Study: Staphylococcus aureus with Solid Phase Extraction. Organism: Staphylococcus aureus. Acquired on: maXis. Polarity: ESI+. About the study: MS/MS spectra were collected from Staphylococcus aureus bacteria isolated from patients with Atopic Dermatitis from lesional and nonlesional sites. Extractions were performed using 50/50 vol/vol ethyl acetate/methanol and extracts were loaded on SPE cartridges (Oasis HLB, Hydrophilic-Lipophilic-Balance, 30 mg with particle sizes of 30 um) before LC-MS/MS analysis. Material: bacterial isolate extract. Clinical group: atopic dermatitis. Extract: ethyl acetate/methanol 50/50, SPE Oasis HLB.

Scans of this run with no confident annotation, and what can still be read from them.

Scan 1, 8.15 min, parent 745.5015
    95.0861: 5 (C7H11+)
    115.0692: 5
    176.9930: 8
    195.0025: 86
    232.1626: 6
    239.1350: 4
    242.2830: 4
    261.1864: 4 (C17H25O2+)
    320.9005: 4
    337.2456: 4
    389.8626: 5
    449.2395: 5
    551.4980: 15
    552.5073: 6
    574.4954: 6
    684.9172: 6
    695.7433: 4
    745.5032: 100 (precursor)
Assignment: Ion C38H75NaO10P+, likely [M+Na]+ of C38H75O10P; structure open. Class: Glycerophospholipids. Estimated probability 0.79.

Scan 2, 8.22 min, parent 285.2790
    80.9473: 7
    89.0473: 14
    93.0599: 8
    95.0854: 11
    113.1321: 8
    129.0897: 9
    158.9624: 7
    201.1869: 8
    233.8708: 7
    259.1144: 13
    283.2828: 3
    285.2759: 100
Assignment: Tentative composition C18H37O2+.

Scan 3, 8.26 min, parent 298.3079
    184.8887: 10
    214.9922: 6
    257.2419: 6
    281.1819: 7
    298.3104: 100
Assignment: Tentative composition C19H40NO+.

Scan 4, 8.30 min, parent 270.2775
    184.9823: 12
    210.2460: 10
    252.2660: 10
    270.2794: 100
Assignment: Tentative composition C17H36NO+.

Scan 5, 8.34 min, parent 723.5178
    95.0860: 6 (C7H11+)
    123.1165: 10 (C9H15+)
    129.1165: 5
    137.1316: 5 (C10H17+)
    173.0015: 4
    179.1768: 5 (C13H23+)
    188.2002: 3
    225.2285: 3
    230.1338: 4
    299.2577: 13 (C18H35O3+)
    300.8028: 3
    313.1949: 4
    371.2323: 5
    427.7694: 3
    547.1995: 4
    551.3737: 5
    551.5046: 100 (C35H67O4+ loss of C3H9O6P)
    552.5001: 49
Assignment: Tentative composition C38H76O10P+.

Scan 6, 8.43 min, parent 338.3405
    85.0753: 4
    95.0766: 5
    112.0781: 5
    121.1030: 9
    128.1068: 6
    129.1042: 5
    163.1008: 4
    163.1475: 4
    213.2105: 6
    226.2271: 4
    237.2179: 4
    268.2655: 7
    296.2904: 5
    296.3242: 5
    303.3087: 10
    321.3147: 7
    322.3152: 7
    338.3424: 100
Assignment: The ion is C22H44NO+. A better scan would help confirm this.

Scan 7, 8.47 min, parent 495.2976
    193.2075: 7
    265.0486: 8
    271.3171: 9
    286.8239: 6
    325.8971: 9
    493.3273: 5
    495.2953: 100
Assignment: The ion is C29H45NaO3P+. Another ion of the same compound would help confirm this.

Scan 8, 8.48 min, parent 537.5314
    90.9762: 9
    232.0200: 5
    253.1029: 5
    278.8329: 4
    281.2746: 8
    281.2973: 26 (C18H37N2+)
    282.2797: 100 (C18H36NO+)
    283.2845: 15
    284.2838: 6
    299.3054: 16 (C18H39N2O+)
    310.3091: 7 (C20H40NO+)
    324.8114: 6
    354.9396: 4
    371.1693: 5
    495.3104: 15
    496.2885: 12
    534.5577: 6
    537.5301: 53 (precursor)
Assignment: Tentatively N-[2-(hexadecanoylamino)ethyl]hexadecanamide, CCCCCCCCCCCCCCCC(=O)NCCNC(=O)CCCCCCCCCCCCCCC or a related isomer (C34H68N2O2, [M+H]+). Class: Fatty Acyls. Estimated probability 0.63.
Candidates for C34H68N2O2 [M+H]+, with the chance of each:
N-[2-(hexadecanoylamino)ethyl]hexadecanamide, CCCCCCCCCCCCCCCC(=O)NCCNC(=O)CCCCCCCCCCCCCCC, p=63%
not listed, p=37%

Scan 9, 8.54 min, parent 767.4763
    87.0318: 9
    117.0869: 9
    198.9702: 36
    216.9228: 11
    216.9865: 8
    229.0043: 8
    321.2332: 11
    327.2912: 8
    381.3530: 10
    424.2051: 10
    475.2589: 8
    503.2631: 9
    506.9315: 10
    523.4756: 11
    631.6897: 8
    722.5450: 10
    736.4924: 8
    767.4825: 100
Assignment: Tentative composition C40H73NaO10P+. A better scan would help confirm this.

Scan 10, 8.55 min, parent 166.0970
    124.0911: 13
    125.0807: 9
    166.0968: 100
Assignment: Tentative composition C8H12N3O+. A better scan would help confirm this.

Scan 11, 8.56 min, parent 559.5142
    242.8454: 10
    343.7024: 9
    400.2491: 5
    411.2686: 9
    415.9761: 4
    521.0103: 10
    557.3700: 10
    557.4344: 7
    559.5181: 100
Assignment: The ion is C34H68N2NaO2+. Another ion of the same compound would help confirm this.

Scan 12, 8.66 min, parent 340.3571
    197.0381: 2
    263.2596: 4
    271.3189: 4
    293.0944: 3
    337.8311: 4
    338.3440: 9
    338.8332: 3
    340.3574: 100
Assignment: Tentative composition C22H46NO+.

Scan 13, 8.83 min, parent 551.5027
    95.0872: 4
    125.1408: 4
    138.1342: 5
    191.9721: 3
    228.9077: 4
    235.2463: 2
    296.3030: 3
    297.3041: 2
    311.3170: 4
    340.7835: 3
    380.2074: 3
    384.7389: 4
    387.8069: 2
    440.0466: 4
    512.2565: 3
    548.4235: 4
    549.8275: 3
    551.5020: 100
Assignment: Tentative composition C35H67O4+. A better scan would help confirm this.

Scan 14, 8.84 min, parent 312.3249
    121.9021: 9
    139.1474: 7 (C10H19+ loss of C10H23NO)
    270.1486: 9
    270.2778: 15 (C17H36NO+ loss of C3H6)
    270.2911: 15
    278.0679: 7
    312.3255: 100 (precursor)
Assignment: Tentative composition C20H42NO+. Estimated probability 0.69.
Candidates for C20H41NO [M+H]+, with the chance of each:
N-propylheptadecanamide, CCCCCCCCCCCCCCCCC(=O)NCCC, p=10%
N-propan-2-ylheptadecanamide, CCCCCCCCCCCCCCCCC(=O)NC(C)C, p=4%
not listed, p=86%

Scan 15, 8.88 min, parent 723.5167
    109.0994: 6 (C8H13+)
    111.1175: 7 (C8H15+)
    156.0177: 3
    207.2123: 7
    235.2501: 4
    253.2367: 4
    283.2594: 4
    299.2746: 6 (C22H35+)
    328.3010: 4
    383.1553: 4
    439.2110: 5 (C19H36O9P+)
    495.2850: 4
    551.4303: 10
    551.5007: 100 (C35H67O4+ loss of C3H9O6P)
    552.5060: 42
    553.5099: 7
    663.4479: 6
    685.4340: 4
Assignment: Ion C38H76O10P+, likely [M+H]+ of C38H75O10P; structure open. Class: Glycerophospholipids. A better scan would help confirm this. Estimated probability 0.88.

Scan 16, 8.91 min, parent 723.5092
    99.0879: 3
    109.1050: 2
    299.2572: 6 (C18H35O3+)
    551.3579: 3
    551.4347: 2
    551.5022: 100 (C35H67O4+ loss of C3H9O6P)
    552.4056: 4
    552.5071: 31
    553.4937: 12
    663.4534: 4
    685.4147: 3
    721.4659: 3
Assignment: Tentative composition C38H76O10P+.

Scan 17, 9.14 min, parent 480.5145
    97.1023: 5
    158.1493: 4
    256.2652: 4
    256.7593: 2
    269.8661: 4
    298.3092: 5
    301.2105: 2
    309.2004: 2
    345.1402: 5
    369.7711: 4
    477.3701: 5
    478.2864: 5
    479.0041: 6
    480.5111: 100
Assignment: Tentative composition C32H66NO+. A better scan would help confirm this.

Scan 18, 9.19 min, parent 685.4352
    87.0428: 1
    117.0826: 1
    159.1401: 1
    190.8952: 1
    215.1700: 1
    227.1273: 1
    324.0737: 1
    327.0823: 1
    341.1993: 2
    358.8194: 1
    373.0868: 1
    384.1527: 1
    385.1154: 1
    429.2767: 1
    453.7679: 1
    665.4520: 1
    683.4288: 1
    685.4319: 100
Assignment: The ion is C42H63NaO4P+. Another ion of the same compound would help confirm this.

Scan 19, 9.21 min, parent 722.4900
    251.0467: 7
    327.0748: 8 (C18H16O4P+)
    328.0842: 3
    383.1398: 16
    439.2018: 23 (C26H32O4P+)
    440.2100: 6
    495.2656: 32 (C30H40O4P+)
    496.2661: 14
    551.3278: 28 (C34H48O4P+ loss of C10H21NO)
    551.5018: 23
    552.3294: 11
    552.5107: 9 (C38H66NO+ loss of C6H3O4P)
    607.3895: 26 (C38H56O4P+ loss of C6H13NO)
    608.3906: 15 (C37H55NO4P+ loss of C7H14O)
    663.4525: 100 (C42H64O4P+ loss of C2H5NO)
    664.4551: 38
    665.4548: 9
    685.4355: 14
Assignment: Tentative composition C44H69NO5P+. Estimated probability 0.58.

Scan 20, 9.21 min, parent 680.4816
    233.0313: 12
    251.0502: 13
    327.0768: 36
    383.1465: 20
    439.2066: 36 (C26H32O4P+)
    440.2105: 27
    495.2639: 71 (C30H40O4P+ loss of C12H27N)
    496.2682: 21
    551.3290: 39 (C34H48O4P+ loss of C8H19N)
    552.3211: 44 (C33H47NO4P+ loss of C9H20)
    607.3922: 31 (C38H56O4P+ loss of C4H11N)
    608.3785: 18 (C37H55NO4P+ loss of C5H12)
    663.4504: 100 (C42H64O4P+ loss of NH3)
    664.4216: 14
    664.4603: 23
    665.4548: 16
    666.4472: 12
    677.4136: 18
Assignment: Tentative composition C42H67NO4P+. Class: Organic phosphoric acids and derivatives. Estimated probability 0.83.

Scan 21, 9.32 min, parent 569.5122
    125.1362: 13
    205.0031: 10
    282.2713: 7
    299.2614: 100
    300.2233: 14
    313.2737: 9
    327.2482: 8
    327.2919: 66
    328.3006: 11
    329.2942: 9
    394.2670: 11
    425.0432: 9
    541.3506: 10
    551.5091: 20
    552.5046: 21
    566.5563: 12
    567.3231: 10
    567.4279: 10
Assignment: Tentative composition C35H69O5+. Some main peaks are unassigned, so the spectrum may be mixed.

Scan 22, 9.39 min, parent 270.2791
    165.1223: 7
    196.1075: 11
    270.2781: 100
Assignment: Tentative composition C17H36NO+. A better scan would help confirm this.

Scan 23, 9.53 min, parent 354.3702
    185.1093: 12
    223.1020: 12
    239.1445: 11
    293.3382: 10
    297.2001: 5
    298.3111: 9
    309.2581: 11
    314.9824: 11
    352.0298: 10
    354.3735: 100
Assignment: The ion is C23H48NO+. A better scan would help confirm this.

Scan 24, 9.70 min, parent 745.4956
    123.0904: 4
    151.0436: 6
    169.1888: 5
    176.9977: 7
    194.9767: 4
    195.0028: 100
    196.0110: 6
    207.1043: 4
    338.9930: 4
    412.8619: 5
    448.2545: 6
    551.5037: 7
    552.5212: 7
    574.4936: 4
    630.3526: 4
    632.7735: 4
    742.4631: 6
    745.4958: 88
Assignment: Ion C38H75NaO10P+, likely [M+Na]+ of C38H75O10P; structure open. Class: Glycerophospholipids. Estimated probability 0.78.

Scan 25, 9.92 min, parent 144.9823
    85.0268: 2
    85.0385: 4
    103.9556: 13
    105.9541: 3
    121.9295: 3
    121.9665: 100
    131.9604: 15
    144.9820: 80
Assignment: Tentative composition C5H2N2NaS+. A better scan would help confirm this. Some main peaks are unassigned, so the spectrum may be mixed.
